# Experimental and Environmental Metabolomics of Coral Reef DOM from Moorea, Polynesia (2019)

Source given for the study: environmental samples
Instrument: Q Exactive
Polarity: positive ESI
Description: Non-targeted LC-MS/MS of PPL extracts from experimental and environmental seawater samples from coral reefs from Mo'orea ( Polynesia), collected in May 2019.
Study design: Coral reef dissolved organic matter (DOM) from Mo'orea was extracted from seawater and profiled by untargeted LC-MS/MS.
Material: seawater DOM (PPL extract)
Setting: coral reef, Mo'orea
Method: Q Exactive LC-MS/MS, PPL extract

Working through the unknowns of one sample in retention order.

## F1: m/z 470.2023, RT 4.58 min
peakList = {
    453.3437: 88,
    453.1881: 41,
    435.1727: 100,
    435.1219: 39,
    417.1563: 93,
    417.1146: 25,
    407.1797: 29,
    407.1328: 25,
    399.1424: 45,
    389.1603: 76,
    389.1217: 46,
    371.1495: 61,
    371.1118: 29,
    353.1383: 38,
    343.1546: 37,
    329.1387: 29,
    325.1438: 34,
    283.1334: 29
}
Composition C22H32NO10+; not identified further.

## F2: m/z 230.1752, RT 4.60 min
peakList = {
    230.1751: (35, "precursor"),
    174.1125: (100, "C8H16NO3+ (loss of C4H8)"),
    130.1227: (35, "C7H16NO+"),
    112.1121: (30, "C7H14N+")
}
[M+H]+ of C12H23NO3, probably Icaridin, CCC(C)OC(=O)N1CCCCC1CCO. Likely class: Piperidines. (p = 0.81).
Chance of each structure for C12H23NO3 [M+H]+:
  Icaridin, CCC(C)OC(=O)N1CCCCC1CCO: 0.81
  other: 0.19

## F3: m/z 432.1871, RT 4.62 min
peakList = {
    397.1508: 88,
    379.1398: (100, "C19H23O8+ (loss of 2 H2O + NH3)"),
    369.1560: 39,
    361.1665: 28,
    361.1288: (53, "C19H21O7+ (loss of H9NO3)"),
    351.1451: 84,
    351.1071: (31, "C17H19O8+ (loss of C2H11NO2)"),
    337.1293: (30, "C17H21O7+ (loss of C2H9NO3)"),
    333.1346: 67,
    319.1187: (28, "C17H19O6+"),
    315.1239: (42, "C18H19O5+"),
    305.1393: (35, "C17H21O5+"),
    291.1238: (34, "C16H19O5+"),
    287.1290: 38,
    273.1132: (31, "C16H17O4+"),
    245.1175: 27,
    89.0598: (27, "C4H9O2+"),
    87.0442: (27, "C4H7O2+")
}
Ion C19H30NO10+, likely [M+NH4]+ of C19H26O10; structure open. (p = 0.88)

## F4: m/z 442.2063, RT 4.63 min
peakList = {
    425.1367: 39,
    407.1730: 45,
    407.1330: 100,
    389.1606: (55, "C21H25O7+ (loss of 2 H2O + NH3)"),
    389.1219: 63,
    379.1387: (46, "C19H23O8+ (loss of C2H9NO)"),
    371.1494: (35, "C21H23O6+ (loss of H9NO3)"),
    371.1116: 22,
    361.1654: (33, "C20H25O6+ (loss of CH7NO3)"),
    361.1278: (68, "C19H21O7+ (loss of C2H11NO2)"),
    343.1544: (47, "C20H23O5+ (loss of CH9NO4)"),
    343.1171: (39, "C19H19O6+ (loss of C2H13NO3)"),
    333.1329: (25, "C18H21O6+"),
    325.1434: (24, "C20H21O4+"),
    315.1592: (22, "C19H23O4+"),
    315.1224: (35, "C18H19O5+"),
    297.1481: (21, "C19H21O3+"),
    287.1280: 21
}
Ion C21H32NO9+, likely [M+NH4]+ of C21H28O9; structure open. (p = 0.92)

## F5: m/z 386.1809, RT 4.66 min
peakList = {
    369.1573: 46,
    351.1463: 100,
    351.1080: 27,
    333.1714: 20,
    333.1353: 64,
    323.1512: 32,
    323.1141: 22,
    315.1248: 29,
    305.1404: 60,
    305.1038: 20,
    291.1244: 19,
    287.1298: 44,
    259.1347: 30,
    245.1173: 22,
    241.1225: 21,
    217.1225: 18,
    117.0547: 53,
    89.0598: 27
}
Composition C18H28NO8+; not identified further. A better scan would help confirm this.

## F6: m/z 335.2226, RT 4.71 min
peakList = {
    317.1475: 7,
    221.1385: 5,
    205.1010: 8,
    199.1252: 4,
    177.1122: 18,
    155.0989: 6,
    133.0860: 59,
    128.0706: 8,
    124.0809: 7,
    102.0676: 15,
    89.0598: 100,
    87.0442: (8, "C4H7O2+"),
    80.0546: 14
}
Ion C20H31O4+, likely [M+H]+ of C20H30O4; structure open. (p = 0.76).
Chance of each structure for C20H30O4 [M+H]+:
  Prostaglandin J2, CCCCCC(O)C=CC1C(=O)C=CC1CC=CCCCC(=O)O: 0.27
  other: 0.73

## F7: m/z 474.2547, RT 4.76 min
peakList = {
    439.1648: 4,
    421.1465: 5,
    393.1566: 4,
    161.0810: (11, "C7H13O4+"),
    157.0862: (6, "C8H13O3+"),
    147.0653: (5, "C6H11O4+"),
    133.0860: (15, "C6H13O3+"),
    127.0755: (18, "C7H11O2+"),
    117.0547: (100, "C5H9O3+"),
    103.0754: (7, "C5H11O2+"),
    103.0390: (54, "C4H7O3+"),
    89.0598: (23, "C4H9O2+"),
    87.0442: (23, "C4H7O2+")
}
Tentatively COC(=O)COCCOCCOCCOCCOCCOCCOCCOCC(=O)O or a related isomer (C19H36O12, [M+NH4]+). Likely class: Carboxylic acids and derivatives. (p = 0.51).
Chance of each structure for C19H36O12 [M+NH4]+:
  COC(=O)COCCOCCOCCOCCOCCOCCOCCOCC(=O)O: 0.21
  other: 0.79

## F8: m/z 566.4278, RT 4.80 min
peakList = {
    566.4282: (100, "precursor"),
    548.4172: (40, "C30H54N5O4+ (loss of H2O)"),
    453.3426: (4, "C24H45N4O4+"),
    452.3592: (2, "C24H46N5O3+"),
    435.3331: (18, "C24H43N4O3+"),
    341.2440: (5, "C18H33N2O4+"),
    340.2585: 2,
    339.2753: (5, "C18H35N4O2+"),
    322.2493: (23, "C18H32N3O2+"),
    321.2655: (2, "C18H33N4O+"),
    228.1598: (14, "C12H22NO3+"),
    227.1758: (3, "C12H23N2O2+"),
    226.1917: (11, "C12H24N3O+"),
    209.1651: (32, "C12H21N2O+"),
    208.1811: (3, "C12H22N3+"),
    114.0915: (41, "C6H12NO+"),
    113.1074: (6, "C6H13N2+"),
    96.0809: (14, "C6H10N+")
}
Tentatively O=C1CCCCCNC(=O)CCCCCNC(=O)CCCCCNC(=O)CCCCCNC(=O)CCCCCN1 (C30H55N5O5, [M+H]+). (p = 0.58).
Chance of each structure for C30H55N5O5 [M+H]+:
  O=C1CCCCCNC(=O)CCCCCNC(=O)CCCCCNC(=O)CCCCCNC(=O)CCCCCN1: 0.58
  other: 0.42

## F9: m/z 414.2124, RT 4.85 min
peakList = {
    397.1493: 44,
    379.1768: 31,
    379.1389: 100,
    361.1658: (42, "C20H25O6+ (loss of 2 H2O + NH3)"),
    361.1278: 62,
    351.1440: (46, "C18H23O7+ (loss of C2H9NO)"),
    343.1545: (25, "C20H23O5+ (loss of H9NO3)"),
    343.1173: 25,
    333.1701: (23, "C19H25O5+ (loss of CH7NO3)"),
    333.1334: (62, "C18H21O6+ (loss of C2H11NO2)"),
    315.1594: (28, "C19H23O4+ (loss of CH9NO4)"),
    315.1227: (41, "C18H19O5+ (loss of C2H13NO3)"),
    305.1387: (23, "C17H21O5+"),
    287.1278: (33, "C17H19O4+"),
    273.1122: 19,
    269.1175: (22, "C17H17O3+"),
    117.0546: (29, "C5H9O3+"),
    89.0598: (29, "C4H9O2+")
}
Ion C20H32NO8+, likely [M+NH4]+ of C20H28O8; structure open. (p = 0.97)

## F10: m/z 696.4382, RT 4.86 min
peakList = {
    177.1122: (13, "C8H17O4+"),
    133.0860: (58, "C6H13O3+"),
    131.0704: (5, "C6H11O3+"),
    89.0598: (100, "C4H9O2+"),
    87.0442: (17, "C4H7O2+")
}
[M+NH4]+ of C30H62O16, probably HO-PEG15-OH, OCCOCCOCCOCCOCCOCCOCCOCCOCCOCCOCCOCCOCCOCCOCCO. Likely class: Organooxygen compounds. (p = 0.89).
Chance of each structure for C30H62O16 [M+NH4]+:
  HO-PEG15-OH, OCCOCCOCCOCCOCCOCCOCCOCCOCCOCCOCCOCCOCCOCCOCCO: 0.89
  other: 0.11

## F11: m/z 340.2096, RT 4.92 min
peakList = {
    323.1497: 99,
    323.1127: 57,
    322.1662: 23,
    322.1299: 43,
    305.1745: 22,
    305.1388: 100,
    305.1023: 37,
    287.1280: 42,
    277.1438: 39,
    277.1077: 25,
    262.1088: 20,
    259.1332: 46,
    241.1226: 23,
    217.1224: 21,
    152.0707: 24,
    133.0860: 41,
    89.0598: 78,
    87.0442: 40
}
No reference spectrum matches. No formula scored well. Low-mass fragments fit 133.0860 C6H13O3+, 89.0598 C4H9O2+, 87.0442 C4H7O2+.

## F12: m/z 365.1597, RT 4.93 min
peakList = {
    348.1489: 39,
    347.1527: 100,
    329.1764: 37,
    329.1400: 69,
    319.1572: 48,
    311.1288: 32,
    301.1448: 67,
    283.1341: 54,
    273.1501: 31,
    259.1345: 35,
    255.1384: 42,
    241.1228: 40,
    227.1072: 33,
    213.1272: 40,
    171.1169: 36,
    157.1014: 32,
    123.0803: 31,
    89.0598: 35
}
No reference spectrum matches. No formula scored well. Precursor loses 3 H2O to 311.1288, CH2O2 + H2O to 301.1448. Low-mass fragments fit 171.1169 C13H15+, 157.1014 C12H13+, 123.0803 C8H11O+, 89.0598 C4H9O2+.

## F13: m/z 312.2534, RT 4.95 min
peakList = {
    312.2516: (23, "precursor"),
    295.1538: 12,
    295.1170: 17,
    294.2429: (43, "C18H32NO2+ (loss of H2O)"),
    294.1339: 6,
    277.1429: 11,
    277.1067: 12,
    276.2323: (51, "C18H30NO+ (loss of 2 H2O)"),
    259.1328: 5,
    259.0961: 4,
    249.1120: 8,
    231.1380: 6,
    231.1018: 7,
    203.1070: 5,
    186.1489: (100, "C10H20NO2+"),
    168.1384: (19, "C10H18NO+"),
    163.1329: (6, "C8H19O3+"),
    138.1277: (4, "C9H16N+")
}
Ion C18H34NO3+, likely [M+H]+ of C18H33NO3; structure open. (p = 0.77)

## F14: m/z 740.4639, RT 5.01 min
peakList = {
    177.1123: (11, "C8H17O4+"),
    133.0860: (58, "C6H13O3+"),
    131.0703: (4, "C6H11O3+"),
    89.0598: (100, "C4H9O2+"),
    87.0442: (21, "C4H7O2+")
}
[M+NH4]+ of C32H66O17, probably HO-PEG16-OH, OCCOCCOCCOCCOCCOCCOCCOCCOCCOCCOCCOCCOCCOCCOCCOCCO. Likely class: Organooxygen compounds. (p = 0.84).
Chance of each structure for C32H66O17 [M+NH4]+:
  HO-PEG16-OH, OCCOCCOCCOCCOCCOCCOCCOCCOCCOCCOCCOCCOCCOCCOCCOCCO: 0.84
  other: 0.16

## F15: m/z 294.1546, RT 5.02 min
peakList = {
    276.1232: 16,
    259.1176: (5, "C12H19O6+ (loss of H2O + NH3)"),
    258.1127: 10,
    191.0914: (21, "C8H15O5+"),
    173.0810: (29, "C8H13O4+"),
    155.0703: (31, "C8H11O3+"),
    150.0914: (9, "C9H12NO+"),
    105.0547: (31, "C4H9O3+"),
    87.0442: (100, "C4H7O2+")
}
Tentatively 3R-[3R-(3R-Hydroxybutyryloxy)-butyryloxy)buteric acid, CC(O)CC(=O)OC(C)CC(=O)OC(C)CC(=O)O (C12H20O7, [M+NH4]+). Likely class: Carboxylic acids and derivatives. (p = 0.70).
Chance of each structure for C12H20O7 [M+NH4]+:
  3R-[3R-(3R-Hydroxybutyryloxy)-butyryloxy)buteric acid, CC(O)CC(=O)OC(C)CC(=O)OC(C)CC(=O)O: 0.70
  other: 0.30

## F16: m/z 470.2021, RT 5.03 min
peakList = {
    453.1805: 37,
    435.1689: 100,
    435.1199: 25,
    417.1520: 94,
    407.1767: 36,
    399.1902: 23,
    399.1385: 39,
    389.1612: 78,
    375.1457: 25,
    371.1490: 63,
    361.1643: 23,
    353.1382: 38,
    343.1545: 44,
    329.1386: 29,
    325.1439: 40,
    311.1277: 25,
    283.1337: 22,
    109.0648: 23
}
Ion C22H32NO10+, likely [M+NH4]+ of C22H28O10; structure open.

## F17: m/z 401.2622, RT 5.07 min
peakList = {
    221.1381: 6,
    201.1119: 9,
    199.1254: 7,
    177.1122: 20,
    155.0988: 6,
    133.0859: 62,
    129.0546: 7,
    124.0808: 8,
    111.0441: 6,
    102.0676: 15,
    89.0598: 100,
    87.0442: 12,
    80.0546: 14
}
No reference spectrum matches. No formula scored well. Low-mass fragments fit 133.0859 C6H13O3+, 129.0546 C6H9O3+, 111.0441 C6H7O2+, 89.0598 C4H9O2+, 87.0442 C4H7O2+.

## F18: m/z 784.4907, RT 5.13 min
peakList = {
    177.1123: (11, "C8H17O4+"),
    133.0860: (52, "C6H13O3+"),
    131.0704: (5, "C6H11O3+"),
    89.0598: (100, "C4H9O2+"),
    87.0442: (21, "C4H7O2+")
}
[M+NH4]+ of C34H70O18, probably HO-PEG17-OH, OCCOCCOCCOCCOCCOCCOCCOCCOCCOCCOCCOCCOCCOCCOCCOCCOCCO. Likely class: Organooxygen compounds. (p = 0.87).
Chance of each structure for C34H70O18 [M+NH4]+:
  HO-PEG17-OH, OCCOCCOCCOCCOCCOCCOCCOCCOCCOCCOCCOCCOCCOCCOCCOCCOCCO: 0.87
  other: 0.13

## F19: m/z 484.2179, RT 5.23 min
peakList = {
    467.2035: 31,
    449.1882: 100,
    449.1364: 31,
    431.1731: 79,
    421.1493: (27, "C21H25O9+ (loss of C2H9NO)"),
    413.1556: 41,
    403.1764: (54, "C22H27O7+ (loss of CH7NO3)"),
    403.1368: 38,
    385.1649: (59, "C22H25O6+ (loss of CH9NO4)"),
    385.1263: 23,
    371.1495: (24, "C21H23O6+"),
    367.1537: (35, "C22H23O5+"),
    357.1704: (34, "C21H25O5+"),
    343.1543: (25, "C20H23O5+"),
    339.1588: (25, "C21H23O4+"),
    241.1223: (22, "C16H17O2+"),
    109.0649: (26, "C7H9O+"),
    107.0856: (24, "C8H11+")
}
Ion C23H34NO10+, likely [M+NH4]+ of C23H30O10; structure open. (p = 0.87)

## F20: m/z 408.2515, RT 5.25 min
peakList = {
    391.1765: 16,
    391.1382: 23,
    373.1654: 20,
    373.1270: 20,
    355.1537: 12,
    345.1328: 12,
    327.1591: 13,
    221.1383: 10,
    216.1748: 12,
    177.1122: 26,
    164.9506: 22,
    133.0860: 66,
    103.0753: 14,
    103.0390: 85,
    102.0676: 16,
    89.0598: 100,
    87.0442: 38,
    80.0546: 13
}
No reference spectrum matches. No formula scored well. Low-mass fragments fit 133.0860 C6H13O3+, 103.0753 C5H11O2+, 103.0390 C4H7O3+, 89.0598 C4H9O2+, 87.0442 C4H7O2+.

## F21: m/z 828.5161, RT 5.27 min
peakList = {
    177.1121: (11, "C8H17O4+"),
    133.0860: (52, "C6H13O3+"),
    131.0703: (5, "C6H11O3+"),
    89.0598: (100, "C4H9O2+"),
    87.0442: (23, "C4H7O2+")
}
[M+NH4]+ of C36H74O19, probably OCCOCCOCCOCCOCCOCCOCCOCCOCCOCCOCCOCCOCCOCCOCCOCCOCCOCCO. Likely class: Organooxygen compounds. (p = 0.70).
Chance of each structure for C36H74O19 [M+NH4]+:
  OCCOCCOCCOCCOCCOCCOCCOCCOCCOCCOCCOCCOCCOCCOCCOCCOCCOCCO: 0.70
  other: 0.30

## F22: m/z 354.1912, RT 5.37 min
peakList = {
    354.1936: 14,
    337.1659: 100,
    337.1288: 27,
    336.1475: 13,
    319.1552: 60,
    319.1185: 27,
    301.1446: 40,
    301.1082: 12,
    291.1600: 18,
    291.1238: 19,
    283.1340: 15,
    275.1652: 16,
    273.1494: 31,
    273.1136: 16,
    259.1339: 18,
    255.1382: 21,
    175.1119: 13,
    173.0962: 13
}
Ion C18H28NO6+, likely [M+NH4]+ of C18H24O6; structure open.

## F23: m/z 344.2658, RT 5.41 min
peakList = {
    344.2653: (79, "precursor"),
    327.1434: 30,
    309.1702: 46,
    309.1335: 44,
    291.1595: 37,
    291.1233: 24,
    285.2174: (29, "C15H29N2O3+ (loss of CH5N3)"),
    281.1383: 25,
    263.1281: 27,
    231.2068: (25, "C12H27N2O2+"),
    196.1331: (16, "C11H18NO2+"),
    182.1541: (35, "C11H20NO+"),
    160.1697: (22, "C9H22NO+"),
    149.0235: (23, "C8H5O3+"),
    128.1434: (48, "C8H18N+"),
    126.0550: (17, "C6H8NO2+"),
    114.0662: (100, "C4H8N3O+"),
    83.0493: (27, "C5H7O+")
}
Ion formula probably C16H34N5O3+. This spectrum alone may not be enough to confirm it. (p = 0.64)

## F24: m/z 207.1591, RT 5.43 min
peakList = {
    189.1274: 5,
    161.0962: 5,
    151.0965: (9, "C6H15O4+ (loss of C4H8)"),
    149.0963: 5,
    149.0234: 13,
    133.0860: (14, "C6H13O3+ (loss of C4H10O)"),
    119.0856: (4, "C9H11+ (loss of CH12O4)"),
    101.0961: (10, "C6H13O+"),
    89.0598: (100, "C4H9O2+"),
    83.0857: (6, "C6H11+")
}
Tentatively Triethylene glycol monobutyl ether, CCCCOCCOCCOCCO or a related isomer (C10H22O4, [M+H]+). Likely class: Organooxygen compounds. (p = 0.63)

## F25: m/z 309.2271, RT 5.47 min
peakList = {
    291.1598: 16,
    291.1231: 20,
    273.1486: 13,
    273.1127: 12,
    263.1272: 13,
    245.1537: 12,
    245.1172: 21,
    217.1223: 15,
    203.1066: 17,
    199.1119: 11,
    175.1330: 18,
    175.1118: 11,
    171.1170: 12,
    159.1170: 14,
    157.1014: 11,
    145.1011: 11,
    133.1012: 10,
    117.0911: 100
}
Ion C15H33O6+, likely [M+H]+ of C15H32O6; structure open.
